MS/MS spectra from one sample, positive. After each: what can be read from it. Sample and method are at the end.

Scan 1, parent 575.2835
120.0840	28
217.1298	67	C8H17N4O3+
218.1454	31
226.1214	46	C15H16NO+
245.1316	80	C19H17+
246.1315	18	C11H20NO5+
314.1375	17
331.1634	73
428.2164	100
429.2258	22
Assignment: [M+H]+ of C27H38N6O8; probably NC(=O)CCC(NC(=O)C1CCCN1C(=O)C1CCCN1C(=O)C(N)Cc1ccccc1)C(=O)NC(CO)C(=O)O or a near isomer. (p = 0.73). Observed at 137 s.
Ranked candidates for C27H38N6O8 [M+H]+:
  NC(=O)CCC(NC(=O)C1CCCN1C(=O)C1CCCN1C(=O)C(N)Cc1ccccc1)C(=O)NC(CO)C(=O)O: 73%
  none of these: 27%

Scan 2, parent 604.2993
136.0752	22	C8H10NO+
169.1341	31	C9H17N2O+
197.1295	44	C10H17N2O2+
227.1029	53	C10H15N2O4+
233.1270	46
261.1243	100
326.1727	45
360.1950	22
461.2415	22
489.2352	46	C24H33N4O7+
Assignment: [M+H]+ of C29H41N5O9; probably beta-casochemotide-1, CC(C)C(NC(=O)C1CCCN1C(=O)C(N)Cc1ccc(O)cc1)C(=O)NC(CCC(=O)O)C(=O)N1CCCC1C(=O)O or a near isomer. (p = 0.72). Observed at 134 s.
Ranked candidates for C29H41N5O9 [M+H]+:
  beta-casochemotide-1, CC(C)C(NC(=O)C1CCCN1C(=O)C(N)Cc1ccc(O)cc1)C(=O)NC(CCC(=O)O)C(=O)N1CCCC1C(=O)O: 72%
  none of these: 28%

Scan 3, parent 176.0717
78.0464	3
92.0472	9
103.0550	5	C8H7+
120.0476	10
130.0676	17
158.0608	7	C10H8NO+
159.0682	100
160.0730	14
174.0976	3
176.0720	12	C10H10NO2+ precursor
Assignment: Likely formula C10H9NO2 ([M+H]+, ion C10H10NO2+). A better scan would help confirm this. (p = 0.84). Observed at 135 s.
Ranked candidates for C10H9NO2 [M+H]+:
  Cc1cc(O)c2ccccc2[n+]1[O-] (in silico): 14%
  none of these: 86%

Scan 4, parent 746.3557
147.1134	15	C6H15N2O2+
217.1352	76
226.1567	22
244.1682	100
259.0738	32
292.1378	17
488.2841	25
682.3641	52
683.3641	17
746.3568	51	C35H52N7O9S+ precursor
Assignment: Likely formula C35H51N7O9S ([M+H]+, ion C35H52N7O9S+). Likely class: Polypeptides. (p = 0.89). Observed at 136 s.
Ranked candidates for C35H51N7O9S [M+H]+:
  CS(=O)CCC(NC(=O)C1CCC(=O)N1)C(=O)N1CCCC1C(=O)NC(Cc1ccccc1)C(=O)N1CCCC1C(=O)NC(CCCCN)C(=O)O (in silico): 22%
  none of these: 78%

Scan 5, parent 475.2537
116.0720	16	C5H10NO2+
136.0707	46	C3H10N3O3+
169.1374	40
197.1330	45	C15H17+
229.1546	34	C11H21N2O3+
233.1261	100
234.1339	20	C10H20NO5+
261.1249	48
279.1358	27
376.1877	18	C19H26N3O5+
Assignment: Ion formula probably C24H35N4O6+. A better scan would help confirm this. (p = 0.52). Observed at 136 s.

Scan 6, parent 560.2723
70.0654	4
120.0815	8	C8H10N+
141.1033	11	C7H13N2O+
169.0963	27	C8H13N2O2+
217.1301	5	C8H17N4O3+
245.1152	100
246.1145	13
298.1547	4
316.1698	8
392.1823	3
Assignment: [M+H]+ of C27H37N5O8; probably CC(N)C(=O)N1CCCC1C(=O)NC(Cc1ccccc1)C(=O)N1CCCC1C(=O)NC(CCC(=O)O)C(=O)O or a near isomer. (p = 0.77). Observed at 137 s.
Ranked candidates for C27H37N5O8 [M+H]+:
  CC(N)C(=O)N1CCCC1C(=O)NC(Cc1ccccc1)C(=O)N1CCCC1C(=O)NC(CCC(=O)O)C(=O)O: 77%
  none of these: 23%

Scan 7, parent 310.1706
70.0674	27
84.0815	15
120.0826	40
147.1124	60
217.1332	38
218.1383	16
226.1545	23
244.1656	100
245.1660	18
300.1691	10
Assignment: Ion formula probably C19H21FN3+. A better scan would help confirm this. Some main peaks are unassigned, so the spectrum may be mixed. Observed at 137 s.

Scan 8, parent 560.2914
169.0928	21
199.1015	19	C4H15N4O5+
203.1048	23
212.1074	12	C14H14NO+
213.1138	10
217.1180	100	C9H17N2O4+
231.0968	41	C9H15N2O5+
245.1148	54
246.1180	14
360.1849	25
Assignment: Likely formula C24H41N5O10 ([M+H]+, ion C24H42N5O10+). A better scan would help confirm this. (p = 0.92). Observed at 129 s.
Ranked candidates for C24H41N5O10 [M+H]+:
  CCC(C)C(NC(=O)C(CCC(=O)O)NC(=O)C(N)C(C)O)C(=O)N1CCCC1C(=O)NC(C(=O)O)C(C)O (in silico): 11%
  CC(C)CC(NC(=O)C(CCC(=O)O)NC(=O)C(N)C(C)O)C(=O)N1CCCC1C(=O)NC(C(=O)O)C(C)O (in silico): 7%
  none of these: 82%

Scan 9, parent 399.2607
70.0663	5	C4H8N+
72.0871	5
106.0510	3
143.1182	9	C7H15N2O+
183.0809	3
183.1475	10	C10H19N2O+
229.1552	100	C11H21N2O3+
230.1608	11
266.1192	4
286.1729	3
Assignment: Likely formula C19H34N4O5 ([M+H]+, ion C19H35N4O5+). (p = 0.84). Observed at 135 s.
Ranked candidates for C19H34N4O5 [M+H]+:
  CCC(C)C(NC(=O)C1CCCN1C(=O)C(NC(=O)C(C)N)C(C)C)C(=O)O: 19%
  none of these: 81%

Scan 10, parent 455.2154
167.0777	8
169.1417	8
183.1728	7
197.1161	8	C11H17O3+
213.0935	20	C14H13O2+
215.1394	100	C10H19N2O3+
216.1418	12
245.1150	40
255.1013	13
293.1006	8
Assignment: Likely formula C20H30N4O8 ([M+H]+, ion C20H31N4O8+). A better scan would help confirm this. (p = 0.87). Observed at 121 s.
Ranked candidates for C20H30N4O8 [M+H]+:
  CC(C)C(NC(=O)C1CCCN1C(=O)C(CCC(=O)O)NC(=O)C1CCC(=O)N1)C(=O)O (in silico): 18%
  none of these: 82%

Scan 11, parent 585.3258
183.1456	26
211.1413	60	C6H19N4O4+
226.1188	52	C10H16N3O3+
258.1104	23
339.1960	30	C11H27N6O6+
355.1628	59	C15H23N4O6+
357.1742	31
375.1830	29
472.2375	100	C20H34N5O8+
585.3323	25
Assignment: Likely formula C26H44N6O9 ([M+H]+, ion C26H45N6O9+). A better scan would help confirm this. (p = 0.79). Observed at 133 s.

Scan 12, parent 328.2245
70.0685	11
120.0799	13	C8H10N+
183.1516	28
208.1119	14
209.0876	14
213.1225	11	C10H17N2O3+
215.1402	46	C10H19N2O3+
216.1477	12	C13H18N3+
229.1535	100	C11H21N2O3+
230.1608	21
Assignment: Ion formula probably C16H30N3O4+. (p = 0.58). Observed at 127 s.
Ranked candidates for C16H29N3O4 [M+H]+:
  CCC(C)C(NC(=O)C1CCCN1C(=O)C(N)C(C)C)C(=O)O: 14%
  Ile-Pro-Val, CCC(C)C(N)C(=O)N1CCCC1C(=O)NC(C(=O)O)C(C)C: 10%
  Diprotin B, CC(C)CC(NC(=O)C1CCCN1C(=O)C(N)C(C)C)C(=O)O: 10%
  none of these: 66%

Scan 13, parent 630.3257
129.1022	11	C6H13N2O+
147.0816	11	C10H11O+
209.0907	8	C10H13N2O3+
229.1478	10
244.1318	100
245.1311	21
387.2033	10
391.1920	15
413.6532	9
630.3263	10	C30H44N7O8+ precursor
Assignment: Likely formula C30H43N7O8 ([M+H]+, ion C30H44N7O8+). A better scan would help confirm this. (p = 0.91). Observed at 134 s.
Ranked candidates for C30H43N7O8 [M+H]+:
  NCCCCC(NC(=O)C1CCC(=O)N1)C(=O)NC(Cc1ccccc1)C(=O)N1CCCC1C(=O)NC(CCC(N)=O)C(=O)O (in silico): 20%
  none of these: 80%

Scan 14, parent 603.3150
147.0742	19
169.1335	15	C9H17N2O+
197.1290	22	C10H17N2O2+
233.1301	6
244.1299	100	C10H18N3O4+
245.1326	19
360.1934	8
407.1886	7
504.2384	8	C25H34N3O8+
603.3193	5	C29H43N6O8+ precursor
Assignment: [M+H]+ of C29H42N6O8; probably CC(C)C(N)C(=O)N1CCCC1C(=O)NC(Cc1ccc(O)cc1)C(=O)N1CCCC1C(=O)NC(CCC(N)=O)C(=O)O or a near isomer. (p = 0.76). Observed at 123 s.
Ranked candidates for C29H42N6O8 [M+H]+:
  CC(C)C(N)C(=O)N1CCCC1C(=O)NC(Cc1ccc(O)cc1)C(=O)N1CCCC1C(=O)NC(CCC(N)=O)C(=O)O: 76%
  none of these: 24%

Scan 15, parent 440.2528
167.0838	30	C13H11+
184.1093	23
196.0602	21
211.1448	24	C11H19N2O2+
212.1047	100
213.0956	30
229.1544	87	C11H21N2O3+
309.1457	19	C15H21N2O5+
310.1387	23	C14H20N3O5+
327.1648	23	C14H23N4O5+
Assignment: Likely formula C20H33N5O6 ([M+H]+, ion C20H34N5O6+). A better scan would help confirm this. (p = 0.85). Observed at 121 s.
Ranked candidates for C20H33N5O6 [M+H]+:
  CCC(C)C(N)C(=O)N1CCCC1C(=O)NC(CC(N)=O)C(=O)N1CCCC1C(=O)O (in silico): 5%
  CC(C)CC(N)C(=O)N1CCCC1C(=O)NC(CC(N)=O)C(=O)N1CCCC1C(=O)O (in silico): 5%
  none of these: 90%

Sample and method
Species: Pseudomonas aeruginosa
Mass spectrometer: microTOF LC
Strain: PA14
Genotype: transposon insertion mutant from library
Extract: ethyl acetate/methanol
Dataset: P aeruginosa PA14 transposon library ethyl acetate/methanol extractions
